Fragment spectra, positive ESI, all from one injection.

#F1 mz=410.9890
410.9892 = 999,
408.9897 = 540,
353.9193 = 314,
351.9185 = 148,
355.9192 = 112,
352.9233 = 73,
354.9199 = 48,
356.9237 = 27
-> Reads as inorganic or metal-containing ion. RT = 5.3 min

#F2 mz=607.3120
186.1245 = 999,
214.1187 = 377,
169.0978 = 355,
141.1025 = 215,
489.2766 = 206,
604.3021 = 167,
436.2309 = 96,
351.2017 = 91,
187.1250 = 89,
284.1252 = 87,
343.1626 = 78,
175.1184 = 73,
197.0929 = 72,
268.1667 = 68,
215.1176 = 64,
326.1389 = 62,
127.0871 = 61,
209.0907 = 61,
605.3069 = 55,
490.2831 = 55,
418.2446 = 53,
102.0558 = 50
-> Fragments with one fitting formula: 141.1025 C7H13N2O+, 127.0871 C6H11N2O+, 102.0558 C4H8NO2+. RT = 3.5 min

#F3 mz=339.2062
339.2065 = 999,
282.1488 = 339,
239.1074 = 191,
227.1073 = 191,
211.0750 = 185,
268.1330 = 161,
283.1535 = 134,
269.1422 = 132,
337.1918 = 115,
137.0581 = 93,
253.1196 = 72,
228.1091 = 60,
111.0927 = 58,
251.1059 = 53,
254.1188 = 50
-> Best ion formula, uncertain: C21H27N2O2+. RT = 4.5 min.
Fragment ions: m/z 111.0927 C6H11N2+; m/z 211.0750 C14H11O2+; m/z 227.1073 C15H15O2+; m/z 239.1074 C16H15O2+; m/z 251.1059 C17H15O2+ loss of C4H12N2; m/z 254.1188 C16H16NO2+ loss of C5H11N; m/z 268.1330 C17H18NO2+ loss of C4H9N; m/z 269.1422 C17H19NO2+•; m/z 282.1488 C18H20NO2+ loss of C3H7N; m/z 339.2065 C21H27N2O2+ precursor
Chance of each structure for C21H26N2O2 [M+H]+: CCC12CCCN3CCc4c(n(c5ccccc45)C(C(=O)OC)C1)C32, p=0.30; other, p=0.70

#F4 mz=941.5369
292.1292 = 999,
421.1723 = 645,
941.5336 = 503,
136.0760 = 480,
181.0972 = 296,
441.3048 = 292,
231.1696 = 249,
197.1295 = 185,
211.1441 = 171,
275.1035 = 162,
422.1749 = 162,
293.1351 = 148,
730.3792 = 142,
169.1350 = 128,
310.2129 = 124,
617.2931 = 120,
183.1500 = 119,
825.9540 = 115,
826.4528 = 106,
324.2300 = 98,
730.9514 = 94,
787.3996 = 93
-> Fragments with one fitting formula: 136.0760 C8H10NO+. RT = 4.5 min

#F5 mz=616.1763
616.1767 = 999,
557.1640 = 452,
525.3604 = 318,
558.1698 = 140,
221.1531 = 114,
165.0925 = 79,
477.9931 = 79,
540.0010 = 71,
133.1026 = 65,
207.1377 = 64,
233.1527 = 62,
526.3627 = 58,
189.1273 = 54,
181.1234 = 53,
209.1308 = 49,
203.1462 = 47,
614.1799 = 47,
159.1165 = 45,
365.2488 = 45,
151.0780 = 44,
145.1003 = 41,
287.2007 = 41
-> Fragments with one fitting formula: 159.1165 C12H15+. RT = 5.8 min

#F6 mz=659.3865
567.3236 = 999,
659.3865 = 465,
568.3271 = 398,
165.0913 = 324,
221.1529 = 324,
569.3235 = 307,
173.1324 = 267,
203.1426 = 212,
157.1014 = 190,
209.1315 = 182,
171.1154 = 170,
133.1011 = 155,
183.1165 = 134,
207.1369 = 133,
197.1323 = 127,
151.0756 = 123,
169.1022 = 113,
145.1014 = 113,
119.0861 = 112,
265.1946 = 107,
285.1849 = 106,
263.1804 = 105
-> Fragments with one fitting formula: 173.1324 C13H17+, 169.1022 C13H13+, 157.1014 C12H13+, 145.1014 C11H13+, 133.1011 C10H13+, 119.0861 C9H11+. RT = 7.3 min

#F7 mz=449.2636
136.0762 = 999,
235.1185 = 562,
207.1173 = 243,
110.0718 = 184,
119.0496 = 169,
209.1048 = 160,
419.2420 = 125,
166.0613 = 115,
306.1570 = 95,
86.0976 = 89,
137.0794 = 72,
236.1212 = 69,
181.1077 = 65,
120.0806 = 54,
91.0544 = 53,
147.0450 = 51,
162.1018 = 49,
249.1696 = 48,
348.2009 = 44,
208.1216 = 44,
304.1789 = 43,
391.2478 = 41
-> Fragments with one fitting formula: 136.0762 C8H10NO+, 120.0806 C8H10N+, 91.0544 C7H7+. RT = 4.1 min

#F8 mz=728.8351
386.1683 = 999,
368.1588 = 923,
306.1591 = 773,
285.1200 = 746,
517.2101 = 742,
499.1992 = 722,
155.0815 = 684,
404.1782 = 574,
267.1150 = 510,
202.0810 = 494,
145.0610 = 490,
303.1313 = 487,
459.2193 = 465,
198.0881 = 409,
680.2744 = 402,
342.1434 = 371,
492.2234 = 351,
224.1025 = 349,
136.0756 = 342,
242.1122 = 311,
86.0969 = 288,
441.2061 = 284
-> Fragments with one fitting formula: 145.0610 C5H9N2O3+, 86.0969 C5H12N+. RT = 3.9 min

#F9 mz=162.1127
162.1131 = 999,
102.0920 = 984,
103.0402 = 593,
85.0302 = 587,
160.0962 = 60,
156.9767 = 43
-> Neutral losses: C3H9N to 103.0402, C2H4O2 to 102.0920. Fragments with one fitting formula: 102.0920 C5H12NO+. RT = 0.6 min

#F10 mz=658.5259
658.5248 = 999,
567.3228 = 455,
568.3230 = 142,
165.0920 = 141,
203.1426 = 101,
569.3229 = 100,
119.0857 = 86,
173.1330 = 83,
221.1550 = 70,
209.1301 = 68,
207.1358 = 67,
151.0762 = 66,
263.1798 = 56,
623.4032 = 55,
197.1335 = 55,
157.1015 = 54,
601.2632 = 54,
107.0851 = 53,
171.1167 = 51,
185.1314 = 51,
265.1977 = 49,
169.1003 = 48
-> Fragments with one fitting formula: 173.1330 C13H17+, 171.1167 C13H15+, 165.0920 C10H13O2+, 157.1015 C12H13+, 151.0762 C9H11O2+, 119.0857 C9H11+, 107.0851 C8H11+. RT = 7.3 min

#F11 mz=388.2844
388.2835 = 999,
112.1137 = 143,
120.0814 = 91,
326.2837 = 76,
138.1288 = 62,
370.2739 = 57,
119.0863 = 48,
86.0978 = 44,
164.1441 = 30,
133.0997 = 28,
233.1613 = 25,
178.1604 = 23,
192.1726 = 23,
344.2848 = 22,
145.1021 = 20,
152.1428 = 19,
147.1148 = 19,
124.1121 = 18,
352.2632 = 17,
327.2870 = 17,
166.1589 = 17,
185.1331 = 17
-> Composition C24H38NO3+; not identified further. RT = 4.3 min.
Fragment ions: m/z 119.0863 C9H11+; m/z 120.0814 C8H10N+; m/z 124.1121 C8H14N+; m/z 138.1288 C9H16N+; m/z 145.1021 C11H13+; m/z 152.1428 C10H18N+; m/z 164.1441 C11H18N+; m/z 166.1589 C11H20N+; m/z 185.1331 C14H17+; m/z 326.2837 C23H36N+ loss of CH2O3; m/z 352.2632 C24H34NO+ loss of 2 H2O; m/z 370.2739 C24H36NO2+ loss of H2O; m/z 388.2835 C24H38NO3+ precursor

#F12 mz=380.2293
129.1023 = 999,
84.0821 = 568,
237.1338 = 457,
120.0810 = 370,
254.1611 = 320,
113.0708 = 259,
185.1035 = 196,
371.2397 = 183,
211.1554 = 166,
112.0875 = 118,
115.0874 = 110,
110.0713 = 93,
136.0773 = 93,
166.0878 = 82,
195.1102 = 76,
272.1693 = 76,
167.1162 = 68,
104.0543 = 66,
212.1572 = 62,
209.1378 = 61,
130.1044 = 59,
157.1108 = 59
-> Fragments with one fitting formula: 120.0810 C8H10N+, 115.0874 C5H11N2O+, 113.0708 C5H9N2O+, 110.0713 C5H8N3+. RT = 3.6 min

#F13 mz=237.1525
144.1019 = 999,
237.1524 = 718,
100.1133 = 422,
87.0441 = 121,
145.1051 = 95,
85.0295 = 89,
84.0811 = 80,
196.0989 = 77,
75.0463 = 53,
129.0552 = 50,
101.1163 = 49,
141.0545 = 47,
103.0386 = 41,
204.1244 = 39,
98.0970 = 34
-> Unassigned. RT = 0.7 min

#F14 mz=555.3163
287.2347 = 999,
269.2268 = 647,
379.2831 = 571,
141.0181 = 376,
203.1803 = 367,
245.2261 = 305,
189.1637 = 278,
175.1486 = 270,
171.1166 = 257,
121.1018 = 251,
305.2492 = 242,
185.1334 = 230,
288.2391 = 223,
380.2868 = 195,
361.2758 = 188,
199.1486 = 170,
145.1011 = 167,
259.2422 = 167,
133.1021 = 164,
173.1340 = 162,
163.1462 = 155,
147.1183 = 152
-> Best ion formula, uncertain: C29H47O10+. RT = 6.6 min.
Fragment ions: m/z 121.1018 C9H13+; m/z 133.1021 C10H13+; m/z 141.0181 C6H5O4+; m/z 145.1011 C11H13+; m/z 171.1166 C13H15+; m/z 175.1486 C13H19+; m/z 185.1334 C14H17+; m/z 189.1637 C14H21+; m/z 199.1486 C15H19+; m/z 203.1803 C15H23+; m/z 245.2261 C18H29+; m/z 259.2422 C19H31+; m/z 269.2268 C20H29+; m/z 305.2492 C20H33O2+; m/z 361.2758 C23H37O3+; m/z 379.2831 C23H39O4+

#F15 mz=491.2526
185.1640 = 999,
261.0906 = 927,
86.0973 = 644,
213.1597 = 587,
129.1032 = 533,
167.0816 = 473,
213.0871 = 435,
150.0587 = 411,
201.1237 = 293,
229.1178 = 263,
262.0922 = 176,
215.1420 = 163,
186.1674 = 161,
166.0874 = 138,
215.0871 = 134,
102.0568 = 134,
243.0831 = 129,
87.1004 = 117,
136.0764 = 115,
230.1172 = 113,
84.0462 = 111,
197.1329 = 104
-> Fragments with one fitting formula: 166.0874 C9H12NO2+, 136.0764 C8H10NO+, 129.1032 C6H13N2O+, 86.0973 C5H12N+. RT = 3.7 min

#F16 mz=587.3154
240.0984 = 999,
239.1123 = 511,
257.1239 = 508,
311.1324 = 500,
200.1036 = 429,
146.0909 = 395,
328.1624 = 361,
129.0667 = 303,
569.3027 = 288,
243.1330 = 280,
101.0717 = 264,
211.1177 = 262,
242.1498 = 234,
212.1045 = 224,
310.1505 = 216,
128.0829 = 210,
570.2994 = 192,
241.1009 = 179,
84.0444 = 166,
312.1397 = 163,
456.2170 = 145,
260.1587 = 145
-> Fragments with one fitting formula: 101.0717 C4H9N2O+, 84.0444 C4H6NO+. RT = 3.2 min

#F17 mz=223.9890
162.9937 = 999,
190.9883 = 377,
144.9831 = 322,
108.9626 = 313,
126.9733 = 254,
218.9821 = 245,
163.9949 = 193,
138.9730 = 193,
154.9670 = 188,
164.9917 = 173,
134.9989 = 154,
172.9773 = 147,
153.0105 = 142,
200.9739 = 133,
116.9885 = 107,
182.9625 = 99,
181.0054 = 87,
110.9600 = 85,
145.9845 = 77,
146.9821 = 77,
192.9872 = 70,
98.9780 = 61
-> Reads as inorganic or metal-containing ion. RT = 0.6 min

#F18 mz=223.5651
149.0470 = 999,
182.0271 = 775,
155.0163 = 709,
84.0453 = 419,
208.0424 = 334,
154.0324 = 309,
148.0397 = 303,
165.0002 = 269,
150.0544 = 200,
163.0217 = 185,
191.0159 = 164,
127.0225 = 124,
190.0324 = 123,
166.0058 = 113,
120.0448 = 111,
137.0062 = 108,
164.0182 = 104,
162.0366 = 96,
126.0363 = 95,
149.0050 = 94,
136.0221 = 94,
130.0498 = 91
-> Unassigned. RT = 1.0 min

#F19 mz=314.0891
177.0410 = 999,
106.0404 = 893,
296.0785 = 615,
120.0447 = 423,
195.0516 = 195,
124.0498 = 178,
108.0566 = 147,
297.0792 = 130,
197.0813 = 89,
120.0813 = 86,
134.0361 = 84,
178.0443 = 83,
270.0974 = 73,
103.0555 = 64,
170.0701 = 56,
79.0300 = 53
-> Likely 4-[(2,4-dioxo-1H-pteridin-6-yl)methylamino]benzoic acid, O=C(O)c1ccc(NCc2cnc3[nH]c(=O)[nH]c(=O)c3n2)cc1 (C14H11N5O4, [M+H]+). Class: Pteridines and derivatives. RT = 3.7 min.
Fragment ions: m/z 79.0300 C4H3N2+; m/z 106.0404 C5H4N3+; m/z 108.0566 C5H6N3+; m/z 120.0447 C7H6NO+; m/z 124.0498 C5H6N3O+; m/z 177.0410 C7H5N4O2+ (*Cc1cnc2[nH]c(=O)[nH]c(=O)c2n1); m/z 195.0516 C7H7N4O3+; m/z 270.0974 C13H12N5O2+ loss of CO2; m/z 296.0785 C14H10N5O3+ loss of H2O
Chance of each structure for C14H11N5O4 [M+H]+: 4-[(2,4-dioxo-1H-pteridin-6-yl)methylamino]benzoic acid, O=C(O)c1ccc(NCc2cnc3[nH]c(=O)[nH]c(=O)c3n2)cc1, p=0.75; other, p=0.25

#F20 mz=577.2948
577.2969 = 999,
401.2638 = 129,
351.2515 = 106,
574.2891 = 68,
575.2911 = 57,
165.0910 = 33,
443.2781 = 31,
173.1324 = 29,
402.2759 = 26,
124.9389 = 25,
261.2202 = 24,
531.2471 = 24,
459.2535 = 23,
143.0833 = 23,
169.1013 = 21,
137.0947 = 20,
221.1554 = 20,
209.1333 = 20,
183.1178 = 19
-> Neutral losses: C6H8O6 to 401.2638. Fragments with one fitting formula: 173.1324 C13H17+, 169.1013 C13H13+. RT = 6.6 min

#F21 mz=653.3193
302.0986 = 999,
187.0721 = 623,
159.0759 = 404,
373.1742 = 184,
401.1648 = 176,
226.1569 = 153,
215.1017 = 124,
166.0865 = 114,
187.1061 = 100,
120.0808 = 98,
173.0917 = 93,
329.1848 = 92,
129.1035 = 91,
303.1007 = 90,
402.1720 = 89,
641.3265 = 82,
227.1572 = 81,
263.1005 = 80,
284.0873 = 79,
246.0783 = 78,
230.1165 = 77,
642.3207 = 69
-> Fragments with one fitting formula: 173.0917 C7H13N2O3+, 159.0759 C6H11N2O3+, 120.0808 C8H10N+. RT = 3.8 min

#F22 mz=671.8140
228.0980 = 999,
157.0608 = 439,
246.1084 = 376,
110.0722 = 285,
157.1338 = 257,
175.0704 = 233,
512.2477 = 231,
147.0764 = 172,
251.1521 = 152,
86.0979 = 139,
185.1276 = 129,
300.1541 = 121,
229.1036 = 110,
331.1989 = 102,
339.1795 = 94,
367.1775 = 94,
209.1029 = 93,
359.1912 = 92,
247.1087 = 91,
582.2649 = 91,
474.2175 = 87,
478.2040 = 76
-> Fragments with one fitting formula: 157.1338 C8H17N2O+, 157.0608 C6H9N2O3+, 147.0764 C5H11N2O3+. RT = 3.5 min

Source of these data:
Organism: Kyphosus hawaiiensis
Acquired on: maXis
Preparation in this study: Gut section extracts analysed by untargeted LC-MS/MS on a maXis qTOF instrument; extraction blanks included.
Sample metadata: setting: farmed; material: stomach; treatment: Sargassum diet
Dataset: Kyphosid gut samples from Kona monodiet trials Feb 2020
Keywords: fish, seaweed, digestion, metabolomics
Repository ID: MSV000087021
